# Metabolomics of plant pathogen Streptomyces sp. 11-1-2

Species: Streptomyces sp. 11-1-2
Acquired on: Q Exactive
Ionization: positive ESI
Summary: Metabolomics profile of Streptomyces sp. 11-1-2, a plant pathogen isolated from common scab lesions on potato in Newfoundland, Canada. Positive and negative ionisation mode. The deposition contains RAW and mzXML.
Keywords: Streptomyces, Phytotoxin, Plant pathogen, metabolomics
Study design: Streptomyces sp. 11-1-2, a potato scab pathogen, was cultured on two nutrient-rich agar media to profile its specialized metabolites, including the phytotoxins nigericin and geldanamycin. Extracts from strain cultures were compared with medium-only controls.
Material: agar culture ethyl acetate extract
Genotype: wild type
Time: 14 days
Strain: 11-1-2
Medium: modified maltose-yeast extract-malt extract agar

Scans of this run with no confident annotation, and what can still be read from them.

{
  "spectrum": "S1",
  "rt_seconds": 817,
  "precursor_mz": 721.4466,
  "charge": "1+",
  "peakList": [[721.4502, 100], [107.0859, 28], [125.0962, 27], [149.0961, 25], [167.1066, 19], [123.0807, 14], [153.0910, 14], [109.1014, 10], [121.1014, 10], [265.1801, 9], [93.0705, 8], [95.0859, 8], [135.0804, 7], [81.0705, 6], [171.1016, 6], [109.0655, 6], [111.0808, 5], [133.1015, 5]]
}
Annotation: Low-mass fragments fit 171.1016 C9H15O3+, 149.0961 C10H13O+, 135.0804 C9H11O+, 133.1015 C10H13+, 125.0962 C8H13O+, 123.0807 C8H11O+, 121.1014 C9H13+, 111.0808 C7H11O+, 109.1014 C8H13+, 109.0655 C7H9O+, 107.0859 C8H11+, 95.0859 C7H11+, 93.0705 C7H9+, 81.0705 C6H9+. Tentative formulas, best first: C47H61O6+ (score 0.43, explains 100%). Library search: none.

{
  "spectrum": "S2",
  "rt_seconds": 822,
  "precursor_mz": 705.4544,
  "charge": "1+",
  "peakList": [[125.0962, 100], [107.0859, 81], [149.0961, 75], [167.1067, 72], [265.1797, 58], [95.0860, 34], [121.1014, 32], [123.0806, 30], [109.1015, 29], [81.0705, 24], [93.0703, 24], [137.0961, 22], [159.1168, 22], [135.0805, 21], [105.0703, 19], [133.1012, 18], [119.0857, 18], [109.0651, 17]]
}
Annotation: Ion formula probably C40H65O10+.
Assigned peaks: 81.0705 = C6H9+ | 93.0703 = C7H9+ | 95.0860 = C7H11+ | 105.0703 = C8H9+ | 107.0859 = C8H11+ | 109.0651 = C7H9O+ | 109.1015 = C8H13+ | 119.0857 = C9H11+ | 121.1014 = C9H13+ | 123.0806 = C8H11O+ | 125.0962 = C8H13O+ | 133.1012 = C10H13+ | 135.0805 = C9H11O+ | 137.0961 = C9H13O+ | 149.0961 = C10H13O+ | 159.1168 = C12H15+ | 167.1067 = C10H15O2+ | 265.1797 = C16H25O3+

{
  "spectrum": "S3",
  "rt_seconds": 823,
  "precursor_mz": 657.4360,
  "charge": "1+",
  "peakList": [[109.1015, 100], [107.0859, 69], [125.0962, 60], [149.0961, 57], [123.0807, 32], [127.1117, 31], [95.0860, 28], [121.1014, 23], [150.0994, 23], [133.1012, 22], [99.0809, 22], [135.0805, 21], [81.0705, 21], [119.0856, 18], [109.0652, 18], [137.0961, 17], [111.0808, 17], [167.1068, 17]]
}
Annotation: Tentatively C=CC=CCCC1OC2CCC3(C)OC4C(O)CC5(C)OC(CCC=C(C)C(C)=CC=O)C(C)CC5OC4CC3OC2CCC1(C)O or a related isomer (C39H60O8, [M+H]+).
Possible structures for C39H60O8 [M+H]+ (probability): 0.21 C=CC=CCCC1OC2CCC3(C)OC4C(O)CC5(C)OC(CCC=C(C)C(C)=CC=O)C(C)CC5OC4CC3OC2CCC1(C)O | 0.10 C=CC=CCCC1CC(C)(O)CC2OC3CC4OC5CC(C)C(CCC=C(C)C(C)=CC=O)OC5(C)CC(O)C4OC3(C)CCC2O1 | 0.69 other
Assigned peaks: 81.0705 = C6H9+ | 95.0860 = C7H11+ | 99.0809 = C6H11O+ | 107.0859 = C8H11+ | 109.0652 = C7H9O+ | 109.1015 = C8H13+ | 111.0808 = C7H11O+ | 119.0856 = C9H11+ | 121.1014 = C9H13+ | 123.0807 = C8H11O+ | 125.0962 = C8H13O+ | 127.1117 = C8H15O+ | 133.1012 = C10H13+ | 135.0805 = C9H11O+ | 137.0961 = C9H13O+ | 149.0961 = C10H13O+ | 167.1068 = C10H15O2+

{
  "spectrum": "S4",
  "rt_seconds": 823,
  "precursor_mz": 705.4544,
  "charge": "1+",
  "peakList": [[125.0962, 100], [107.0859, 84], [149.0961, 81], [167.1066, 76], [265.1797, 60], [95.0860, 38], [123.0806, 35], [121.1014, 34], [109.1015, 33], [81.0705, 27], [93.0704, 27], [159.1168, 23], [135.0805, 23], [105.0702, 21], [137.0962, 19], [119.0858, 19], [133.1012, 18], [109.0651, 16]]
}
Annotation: Ion formula probably C40H65O10+.
Assigned peaks: 81.0705 = C6H9+ | 93.0704 = C7H9+ | 95.0860 = C7H11+ | 105.0702 = C8H9+ | 107.0859 = C8H11+ | 109.0651 = C7H9O+ | 109.1015 = C8H13+ | 119.0858 = C9H11+ | 121.1014 = C9H13+ | 123.0806 = C8H11O+ | 125.0962 = C8H13O+ | 133.1012 = C10H13+ | 135.0805 = C9H11O+ | 137.0962 = C9H13O+ | 149.0961 = C10H13O+ | 159.1168 = C12H15+ | 167.1066 = C10H15O2+ | 265.1797 = C16H25O3+

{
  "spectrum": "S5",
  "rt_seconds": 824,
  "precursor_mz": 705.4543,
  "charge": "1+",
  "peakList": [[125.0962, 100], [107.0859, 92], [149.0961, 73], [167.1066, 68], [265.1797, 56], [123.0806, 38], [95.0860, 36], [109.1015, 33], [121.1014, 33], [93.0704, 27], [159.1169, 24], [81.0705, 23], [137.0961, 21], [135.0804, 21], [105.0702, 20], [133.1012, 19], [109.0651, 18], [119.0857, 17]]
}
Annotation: Ion formula probably C40H65O10+.
Assigned peaks: 81.0705 = C6H9+ | 93.0704 = C7H9+ | 95.0860 = C7H11+ | 105.0702 = C8H9+ | 107.0859 = C8H11+ | 109.0651 = C7H9O+ | 109.1015 = C8H13+ | 119.0857 = C9H11+ | 121.1014 = C9H13+ | 123.0806 = C8H11O+ | 125.0962 = C8H13O+ | 133.1012 = C10H13+ | 135.0804 = C9H11O+ | 137.0961 = C9H13O+ | 149.0961 = C10H13O+ | 159.1169 = C12H15+ | 167.1066 = C10H15O2+ | 265.1797 = C16H25O3+

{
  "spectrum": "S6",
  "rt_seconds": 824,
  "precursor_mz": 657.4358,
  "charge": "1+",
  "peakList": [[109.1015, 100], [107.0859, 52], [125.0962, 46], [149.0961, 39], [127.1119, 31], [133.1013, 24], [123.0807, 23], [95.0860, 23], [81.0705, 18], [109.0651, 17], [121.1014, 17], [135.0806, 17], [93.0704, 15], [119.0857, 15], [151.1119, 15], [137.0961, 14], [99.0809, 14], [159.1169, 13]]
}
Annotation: Tentatively C=CC=CCCC1OC2CCC3(C)OC4C(O)CC5(C)OC(CCC=C(C)C(C)=CC=O)C(C)CC5OC4CC3OC2CCC1(C)O or a related isomer (C39H60O8, [M+H]+).
Possible structures for C39H60O8 [M+H]+ (probability): 0.21 C=CC=CCCC1OC2CCC3(C)OC4C(O)CC5(C)OC(CCC=C(C)C(C)=CC=O)C(C)CC5OC4CC3OC2CCC1(C)O | 0.10 C=CC=CCCC1CC(C)(O)CC2OC3CC4OC5CC(C)C(CCC=C(C)C(C)=CC=O)OC5(C)CC(O)C4OC3(C)CCC2O1 | 0.69 other
Assigned peaks: 81.0705 = C6H9+ | 93.0704 = C7H9+ | 95.0860 = C7H11+ | 99.0809 = C6H11O+ | 107.0859 = C8H11+ | 109.0651 = C7H9O+ | 109.1015 = C8H13+ | 119.0857 = C9H11+ | 121.1014 = C9H13+ | 123.0807 = C8H11O+ | 125.0962 = C8H13O+ | 127.1119 = C8H15O+ | 133.1013 = C10H13+ | 135.0806 = C9H11O+ | 137.0961 = C9H13O+ | 149.0961 = C10H13O+ | 151.1119 = C10H15O+ | 159.1169 = C12H15+

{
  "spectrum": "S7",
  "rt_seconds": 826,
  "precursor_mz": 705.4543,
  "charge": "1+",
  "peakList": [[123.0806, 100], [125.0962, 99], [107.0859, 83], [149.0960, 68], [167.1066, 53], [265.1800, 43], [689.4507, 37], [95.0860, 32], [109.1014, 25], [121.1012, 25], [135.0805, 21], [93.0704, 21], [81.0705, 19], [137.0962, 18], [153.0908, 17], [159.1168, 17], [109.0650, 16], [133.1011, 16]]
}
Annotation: Ion formula probably C40H65O10+.
Assigned peaks: 81.0705 = C6H9+ | 93.0704 = C7H9+ | 95.0860 = C7H11+ | 107.0859 = C8H11+ | 109.0650 = C7H9O+ | 109.1014 = C8H13+ | 121.1012 = C9H13+ | 123.0806 = C8H11O+ | 125.0962 = C8H13O+ | 133.1011 = C10H13+ | 135.0805 = C9H11O+ | 137.0962 = C9H13O+ | 149.0960 = C10H13O+ | 153.0908 = C9H13O2+ | 159.1168 = C12H15+ | 167.1066 = C10H15O2+ | 265.1800 = C16H25O3+

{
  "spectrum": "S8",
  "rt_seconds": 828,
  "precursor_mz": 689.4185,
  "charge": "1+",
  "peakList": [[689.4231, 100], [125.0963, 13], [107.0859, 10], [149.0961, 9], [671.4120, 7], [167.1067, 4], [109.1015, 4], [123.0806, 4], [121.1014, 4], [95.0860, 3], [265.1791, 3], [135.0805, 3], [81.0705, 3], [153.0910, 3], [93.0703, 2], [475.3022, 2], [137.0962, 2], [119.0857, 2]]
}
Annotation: Low-mass fragments fit 149.0961 C10H13O+, 137.0962 C9H13O+, 135.0805 C9H11O+, 125.0963 C8H13O+, 123.0806 C8H11O+, 121.1014 C9H13+, 119.0857 C9H11+, 109.1015 C8H13+, 107.0859 C8H11+, 95.0860 C7H11+, 93.0703 C7H9+, 81.0705 C6H9+. Formula: undetermined. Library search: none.

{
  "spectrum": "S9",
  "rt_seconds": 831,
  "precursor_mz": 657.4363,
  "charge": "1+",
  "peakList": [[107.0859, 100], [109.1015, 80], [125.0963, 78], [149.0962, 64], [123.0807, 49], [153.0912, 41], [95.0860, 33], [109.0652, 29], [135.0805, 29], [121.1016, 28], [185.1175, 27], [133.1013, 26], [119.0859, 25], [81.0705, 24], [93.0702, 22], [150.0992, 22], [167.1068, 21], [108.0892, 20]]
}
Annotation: Tentatively C=CC=CCCC1OC2CCC3(C)OC4C(O)CC5(C)OC(CCC=C(C)C(C)=CC=O)C(C)CC5OC4CC3OC2CCC1(C)O or a related isomer (C39H60O8, [M+H]+).
Possible structures for C39H60O8 [M+H]+ (probability): 0.21 C=CC=CCCC1OC2CCC3(C)OC4C(O)CC5(C)OC(CCC=C(C)C(C)=CC=O)C(C)CC5OC4CC3OC2CCC1(C)O | 0.10 C=CC=CCCC1CC(C)(O)CC2OC3CC4OC5CC(C)C(CCC=C(C)C(C)=CC=O)OC5(C)CC(O)C4OC3(C)CCC2O1 | 0.69 other
Assigned peaks: 81.0705 = C6H9+ | 93.0702 = C7H9+ | 95.0860 = C7H11+ | 107.0859 = C8H11+ | 109.0652 = C7H9O+ | 109.1015 = C8H13+ | 119.0859 = C9H11+ | 121.1016 = C9H13+ | 123.0807 = C8H11O+ | 125.0963 = C8H13O+ | 133.1013 = C10H13+ | 135.0805 = C9H11O+ | 149.0962 = C10H13O+ | 153.0912 = C9H13O2+ | 167.1068 = C10H15O2+ | 185.1175 = C10H17O3+

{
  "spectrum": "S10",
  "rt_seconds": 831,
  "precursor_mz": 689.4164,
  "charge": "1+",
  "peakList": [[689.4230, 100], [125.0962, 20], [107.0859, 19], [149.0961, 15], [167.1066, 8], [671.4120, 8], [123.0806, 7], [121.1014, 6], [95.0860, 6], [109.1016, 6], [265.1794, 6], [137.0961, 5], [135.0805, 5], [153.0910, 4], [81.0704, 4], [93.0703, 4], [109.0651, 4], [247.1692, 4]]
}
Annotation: Low-mass fragments fit 149.0961 C10H13O+, 137.0961 C9H13O+, 135.0805 C9H11O+, 125.0962 C8H13O+, 123.0806 C8H11O+, 121.1014 C9H13+, 109.1016 C8H13+, 109.0651 C7H9O+, 107.0859 C8H11+, 95.0860 C7H11+, 93.0703 C7H9+, 81.0704 C6H9+. Tentative formulas, best first: C41H57N2O7+ (score 0.19, explains 90%). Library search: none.

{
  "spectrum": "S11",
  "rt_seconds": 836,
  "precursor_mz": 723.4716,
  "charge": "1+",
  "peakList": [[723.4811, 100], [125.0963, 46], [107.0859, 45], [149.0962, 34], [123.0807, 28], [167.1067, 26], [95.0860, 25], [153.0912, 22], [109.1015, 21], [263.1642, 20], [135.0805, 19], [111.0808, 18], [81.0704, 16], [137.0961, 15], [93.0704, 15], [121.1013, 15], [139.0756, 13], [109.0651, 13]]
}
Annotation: Low-mass fragments fit 149.0962 C10H13O+, 137.0961 C9H13O+, 135.0805 C9H11O+, 125.0963 C8H13O+, 123.0807 C8H11O+, 121.1013 C9H13+, 111.0808 C7H11O+, 109.1015 C8H13+, 109.0651 C7H9O+, 107.0859 C8H11+, 95.0860 C7H11+, 93.0704 C7H9+, 81.0704 C6H9+. Formula: undetermined. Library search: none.

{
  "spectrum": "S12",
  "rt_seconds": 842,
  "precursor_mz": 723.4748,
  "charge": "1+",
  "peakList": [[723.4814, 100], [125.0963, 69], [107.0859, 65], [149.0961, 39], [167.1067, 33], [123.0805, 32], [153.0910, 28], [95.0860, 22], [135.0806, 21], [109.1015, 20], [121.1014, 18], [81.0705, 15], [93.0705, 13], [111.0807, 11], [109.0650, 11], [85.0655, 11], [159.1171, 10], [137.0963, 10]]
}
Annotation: Low-mass fragments fit 159.1171 C12H15+, 149.0961 C10H13O+, 137.0963 C9H13O+, 135.0806 C9H11O+, 125.0963 C8H13O+, 123.0805 C8H11O+, 121.1014 C9H13+, 111.0807 C7H11O+, 109.1015 C8H13+, 109.0650 C7H9O+, 107.0859 C8H11+, 95.0860 C7H11+, 93.0705 C7H9+, 81.0705 C6H9+. Tentative formulas, best first: C44H68O6P+ (score 0.39, explains 96%). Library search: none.

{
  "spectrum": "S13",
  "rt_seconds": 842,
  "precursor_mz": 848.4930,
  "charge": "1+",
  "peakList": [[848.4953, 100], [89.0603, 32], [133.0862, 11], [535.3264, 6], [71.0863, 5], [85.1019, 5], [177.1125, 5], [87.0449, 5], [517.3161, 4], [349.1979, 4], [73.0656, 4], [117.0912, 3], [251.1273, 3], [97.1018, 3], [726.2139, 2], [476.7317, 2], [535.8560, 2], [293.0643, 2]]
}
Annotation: Low-mass fragments fit 133.0862 C6H13O3+, 117.0912 C6H13O2+, 97.1018 C7H13+, 89.0603 C4H9O2+, 85.1019 C6H13+. Often a marker: 133.0862 (polyethylene glycol unit), 89.0603 (polyethylene glycol unit); isomers are possible. Formula: undetermined. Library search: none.

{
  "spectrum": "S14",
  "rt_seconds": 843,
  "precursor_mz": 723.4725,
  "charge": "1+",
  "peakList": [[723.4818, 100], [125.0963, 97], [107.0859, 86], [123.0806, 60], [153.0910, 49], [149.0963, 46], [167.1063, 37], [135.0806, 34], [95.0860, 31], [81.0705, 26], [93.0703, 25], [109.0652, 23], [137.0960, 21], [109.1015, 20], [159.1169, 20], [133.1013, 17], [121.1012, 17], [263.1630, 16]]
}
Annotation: Low-mass fragments fit 159.1169 C12H15+, 149.0963 C10H13O+, 137.0960 C9H13O+, 135.0806 C9H11O+, 133.1013 C10H13+, 125.0963 C8H13O+, 123.0806 C8H11O+, 121.1012 C9H13+, 109.1015 C8H13+, 109.0652 C7H9O+, 107.0859 C8H11+, 95.0860 C7H11+, 93.0703 C7H9+, 81.0705 C6H9+. Formula: undetermined. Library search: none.

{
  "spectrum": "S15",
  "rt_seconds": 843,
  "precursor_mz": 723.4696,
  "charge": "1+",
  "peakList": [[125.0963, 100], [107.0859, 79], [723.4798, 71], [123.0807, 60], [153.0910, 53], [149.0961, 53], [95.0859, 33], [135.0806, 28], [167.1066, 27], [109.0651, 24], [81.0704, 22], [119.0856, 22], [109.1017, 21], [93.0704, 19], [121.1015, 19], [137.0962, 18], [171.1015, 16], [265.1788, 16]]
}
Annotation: Ion formula probably C40H67O11+.
Assigned peaks: 81.0704 = C6H9+ | 93.0704 = C7H9+ | 95.0859 = C7H11+ | 107.0859 = C8H11+ | 109.0651 = C7H9O+ | 109.1017 = C8H13+ | 119.0856 = C9H11+ | 121.1015 = C9H13+ | 123.0807 = C8H11O+ | 125.0963 = C8H13O+ | 135.0806 = C9H11O+ | 137.0962 = C9H13O+ | 149.0961 = C10H13O+ | 153.0910 = C9H13O2+ | 167.1066 = C10H15O2+ | 171.1015 = C9H15O3+

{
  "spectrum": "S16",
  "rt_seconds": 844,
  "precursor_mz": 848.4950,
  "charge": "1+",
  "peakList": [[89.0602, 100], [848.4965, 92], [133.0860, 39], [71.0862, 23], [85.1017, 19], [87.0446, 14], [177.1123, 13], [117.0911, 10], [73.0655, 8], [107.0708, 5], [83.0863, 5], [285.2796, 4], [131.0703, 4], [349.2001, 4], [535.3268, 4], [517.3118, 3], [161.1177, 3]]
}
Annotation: Low-mass fragments fit 133.0860 C6H13O3+, 117.0911 C6H13O2+, 89.0602 C4H9O2+, 87.0446 C4H7O2+, 85.1017 C6H13+, 73.0655 C4H9O+, 71.0862 C5H11+. Often a marker: 133.0860 (polyethylene glycol unit), 89.0602 (polyethylene glycol unit); isomers are possible. Formula: undetermined. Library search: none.

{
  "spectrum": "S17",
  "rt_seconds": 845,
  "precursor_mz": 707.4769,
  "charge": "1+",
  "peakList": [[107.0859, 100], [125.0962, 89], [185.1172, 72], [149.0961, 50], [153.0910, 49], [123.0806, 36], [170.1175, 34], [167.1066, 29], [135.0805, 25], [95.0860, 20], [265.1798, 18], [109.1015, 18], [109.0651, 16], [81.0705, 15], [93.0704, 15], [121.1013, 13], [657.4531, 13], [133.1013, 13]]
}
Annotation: Low-mass fragments fit 170.1175 C9H16NO2+, 149.0961 C10H13O+, 135.0805 C9H11O+, 133.1013 C10H13+, 125.0962 C8H13O+, 123.0806 C8H11O+, 121.1013 C9H13+, 109.1015 C8H13+, 109.0651 C7H9O+, 107.0859 C8H11+, 95.0860 C7H11+, 93.0704 C7H9+, 81.0705 C6H9+. Formula: undetermined. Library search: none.

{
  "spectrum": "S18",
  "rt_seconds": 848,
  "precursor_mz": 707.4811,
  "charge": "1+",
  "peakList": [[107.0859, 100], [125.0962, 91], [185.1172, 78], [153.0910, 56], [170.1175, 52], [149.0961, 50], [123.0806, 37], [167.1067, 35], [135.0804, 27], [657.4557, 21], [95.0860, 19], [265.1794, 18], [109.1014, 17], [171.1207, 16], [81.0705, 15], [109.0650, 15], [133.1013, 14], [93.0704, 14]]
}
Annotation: Low-mass fragments fit 170.1175 C9H16NO2+, 149.0961 C10H13O+, 135.0804 C9H11O+, 133.1013 C10H13+, 125.0962 C8H13O+, 123.0806 C8H11O+, 109.1014 C8H13+, 109.0650 C7H9O+, 107.0859 C8H11+, 95.0860 C7H11+, 93.0704 C7H9+, 81.0705 C6H9+. Formula: undetermined. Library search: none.

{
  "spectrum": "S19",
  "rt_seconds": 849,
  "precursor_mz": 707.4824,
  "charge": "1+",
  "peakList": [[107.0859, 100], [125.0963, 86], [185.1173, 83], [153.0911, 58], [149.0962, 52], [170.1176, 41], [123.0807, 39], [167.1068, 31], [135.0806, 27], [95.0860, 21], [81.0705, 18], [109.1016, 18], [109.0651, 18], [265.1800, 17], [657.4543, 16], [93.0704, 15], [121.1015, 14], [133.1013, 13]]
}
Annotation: Low-mass fragments fit 170.1176 C9H16NO2+, 149.0962 C10H13O+, 135.0806 C9H11O+, 133.1013 C10H13+, 125.0963 C8H13O+, 123.0807 C8H11O+, 121.1015 C9H13+, 109.1016 C8H13+, 109.0651 C7H9O+, 107.0859 C8H11+, 95.0860 C7H11+, 93.0704 C7H9+, 81.0705 C6H9+. Tentative formulas, best first: C39H67N2O9+ (score 0.20, explains 93%). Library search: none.

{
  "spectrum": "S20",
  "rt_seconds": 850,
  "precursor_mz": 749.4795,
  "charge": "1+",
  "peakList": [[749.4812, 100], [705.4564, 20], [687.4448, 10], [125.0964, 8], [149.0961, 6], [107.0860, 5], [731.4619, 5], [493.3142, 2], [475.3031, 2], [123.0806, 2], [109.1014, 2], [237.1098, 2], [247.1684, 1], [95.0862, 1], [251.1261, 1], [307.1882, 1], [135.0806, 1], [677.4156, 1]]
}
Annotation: Low-mass fragments fit 149.0961 C10H13O+, 135.0806 C9H11O+, 125.0964 C8H13O+, 123.0806 C8H11O+, 109.1014 C8H13+, 107.0860 C8H11+, 95.0862 C7H11+. Tentative formulas, best first: C40H70NaO11+ (score 0.09, explains 87%). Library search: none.

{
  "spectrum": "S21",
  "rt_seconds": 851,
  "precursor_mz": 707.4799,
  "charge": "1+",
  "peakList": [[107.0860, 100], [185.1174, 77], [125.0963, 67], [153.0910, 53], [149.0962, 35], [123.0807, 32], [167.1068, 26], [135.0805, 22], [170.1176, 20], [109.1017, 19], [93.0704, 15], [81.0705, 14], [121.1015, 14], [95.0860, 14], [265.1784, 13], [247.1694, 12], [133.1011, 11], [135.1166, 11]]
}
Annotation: Low-mass fragments fit 170.1176 C9H16NO2+, 149.0962 C10H13O+, 135.1166 C10H15+, 135.0805 C9H11O+, 133.1011 C10H13+, 125.0963 C8H13O+, 123.0807 C8H11O+, 121.1015 C9H13+, 109.1017 C8H13+, 107.0860 C8H11+, 95.0860 C7H11+, 93.0704 C7H9+, 81.0705 C6H9+. Formula: undetermined. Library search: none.

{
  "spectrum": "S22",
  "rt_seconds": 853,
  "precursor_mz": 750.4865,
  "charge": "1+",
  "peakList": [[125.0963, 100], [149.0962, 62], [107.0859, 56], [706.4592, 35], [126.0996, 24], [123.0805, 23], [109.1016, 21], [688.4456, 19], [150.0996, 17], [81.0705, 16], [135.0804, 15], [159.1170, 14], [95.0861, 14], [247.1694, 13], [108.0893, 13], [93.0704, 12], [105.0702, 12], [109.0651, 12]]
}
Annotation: Low-mass fragments fit 159.1170 C12H15+, 149.0962 C10H13O+, 135.0804 C9H11O+, 125.0963 C8H13O+, 123.0805 C8H11O+, 109.1016 C8H13+, 109.0651 C7H9O+, 107.0859 C8H11+, 105.0702 C8H9+, 95.0861 C7H11+, 93.0704 C7H9+, 81.0705 C6H9+. Formula: undetermined. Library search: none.

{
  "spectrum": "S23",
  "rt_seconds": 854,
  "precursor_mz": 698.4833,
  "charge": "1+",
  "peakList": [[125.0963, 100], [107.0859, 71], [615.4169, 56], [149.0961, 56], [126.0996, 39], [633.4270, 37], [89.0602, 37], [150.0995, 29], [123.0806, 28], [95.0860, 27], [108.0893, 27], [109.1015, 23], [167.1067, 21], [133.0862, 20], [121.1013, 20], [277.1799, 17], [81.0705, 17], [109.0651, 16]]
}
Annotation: Ion formula probably C38H68NO10+.
Assigned peaks: 81.0705 = C6H9+ | 95.0860 = C7H11+ | 107.0859 = C8H11+ | 109.0651 = C7H9O+ | 109.1015 = C8H13+ | 121.1013 = C9H13+ | 123.0806 = C8H11O+ | 125.0963 = C8H13O+ | 149.0961 = C10H13O+ | 167.1067 = C10H15O2+ | 277.1799 = C17H25O3+ | 633.4270 = C36H59NO8+•

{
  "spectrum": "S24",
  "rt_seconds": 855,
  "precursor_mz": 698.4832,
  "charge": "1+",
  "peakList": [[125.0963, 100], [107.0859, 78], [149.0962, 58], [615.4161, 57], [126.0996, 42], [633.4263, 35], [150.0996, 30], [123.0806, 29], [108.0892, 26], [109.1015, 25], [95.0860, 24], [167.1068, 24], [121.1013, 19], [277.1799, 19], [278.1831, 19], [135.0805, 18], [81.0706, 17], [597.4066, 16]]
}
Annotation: Ion formula probably C38H68NO10+.
Assigned peaks: 81.0706 = C6H9+ | 95.0860 = C7H11+ | 107.0859 = C8H11+ | 109.1015 = C8H13+ | 121.1013 = C9H13+ | 123.0806 = C8H11O+ | 125.0963 = C8H13O+ | 135.0805 = C9H11O+ | 149.0962 = C10H13O+ | 167.1068 = C10H15O2+ | 277.1799 = C17H25O3+ | 615.4161 = C36H57NO7+• | 633.4263 = C36H59NO8+•

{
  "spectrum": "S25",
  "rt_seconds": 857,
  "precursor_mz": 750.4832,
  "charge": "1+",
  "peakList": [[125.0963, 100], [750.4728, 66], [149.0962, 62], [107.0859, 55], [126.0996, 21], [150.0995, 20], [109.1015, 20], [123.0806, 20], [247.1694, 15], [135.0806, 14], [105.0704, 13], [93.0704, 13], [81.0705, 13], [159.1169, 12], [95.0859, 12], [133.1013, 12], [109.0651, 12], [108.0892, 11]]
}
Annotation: Low-mass fragments fit 159.1169 C12H15+, 149.0962 C10H13O+, 135.0806 C9H11O+, 133.1013 C10H13+, 125.0963 C8H13O+, 123.0806 C8H11O+, 109.1015 C8H13+, 109.0651 C7H9O+, 107.0859 C8H11+, 105.0704 C8H9+, 95.0859 C7H11+, 93.0704 C7H9+, 81.0705 C6H9+. Tentative formulas, best first: C34H72NO16+ (score 0.12, explains 82%). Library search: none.
